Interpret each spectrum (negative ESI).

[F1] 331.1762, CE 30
> 59.014 -> 100 C2H3O2-
> 65.041 -> 9
> 271.120 -> 16
> 331.177 -> 14 C16H27O7- (precursor)
Assignment: The ion is C16H27O7-. This scan alone may not settle the call. (p = 0.96) The spectrum may be mixed. Observed at 394 s.

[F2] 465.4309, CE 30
> 59.014 -> 32 C2H3O2-
> 405.287 -> 13
> 463.300 -> 8
> 465.432 -> 100 C30H57O3- (precursor)
Assignment: Best ion formula, uncertain: C30H57O3-. (p = 0.75) The spectrum may be mixed. Observed at 394 s.

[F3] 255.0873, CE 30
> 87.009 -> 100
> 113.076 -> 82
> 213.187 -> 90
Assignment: The ion is C12H15O6-. The spectrum may be mixed. Observed at 394 s.

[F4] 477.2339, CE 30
> 57.035 -> 22 C3H5O-
> 59.014 -> 100 C2H3O2-
> 97.066 -> 37 C6H9O-
> 113.061 -> 26 C6H9O2-
> 429.655 -> 21
Assignment: Best ion formula, uncertain: C22H37O11-. (p = 0.68) The spectrum may be mixed. Observed at 394 s.

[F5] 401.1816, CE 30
> 59.014 -> 100 C2H3O2-
> 65.956 -> 19
> 95.873 -> 20
> 172.984 -> 22
Assignment: The ion is C19H29O9-. This scan alone may not settle the call. (p = 0.96) The spectrum may be mixed. Observed at 394 s.

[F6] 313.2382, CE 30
> 57.892 -> 24
> 59.014 -> 98 C2H3O2-
> 87.009 -> 45 C3H3O3-
> 91.022 -> 62
> 251.269 -> 31
> 261.001 -> 21
> 313.239 -> 100 C18H33O4- (precursor)
Assignment: The ion is C18H33O4-. This scan alone may not settle the call. (p = 0.97) The spectrum may be mixed. Observed at 394 s.

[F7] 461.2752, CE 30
> 57.035 -> 22 C3H5O-
> 59.014 -> 100 C2H3O2-
> 90.015 -> 15
> 99.045 -> 22 C5H7O2-
> 113.061 -> 21 C6H9O2-
Assignment: Best ion formula, uncertain: C23H41O9-. This ion alone may not settle the call. (p = 0.62) The spectrum may be mixed. Observed at 394 s.

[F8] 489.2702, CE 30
> 59.014 -> 100 C2H3O2-
> 84.931 -> 52
> 284.272 -> 50
> 411.292 -> 44
Assignment: Best ion formula, uncertain: C24H41O10-. This ion alone may not settle the call. (p = 0.84) The spectrum may be mixed. Observed at 394 s.

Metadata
Source: Caenorhabditis elegans
MS platform: Thermo Orbitrap ID-X Tribrid
Preparation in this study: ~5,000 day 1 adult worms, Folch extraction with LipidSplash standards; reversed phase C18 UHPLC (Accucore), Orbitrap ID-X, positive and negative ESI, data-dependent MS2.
Time: day 1 adult
Medium: NGM plates with OP50, 51 mM NaCl
Genotype: wild type
Material: whole worms (day 1 adults)
Method: negative mode lipidomics, C18
Dataset: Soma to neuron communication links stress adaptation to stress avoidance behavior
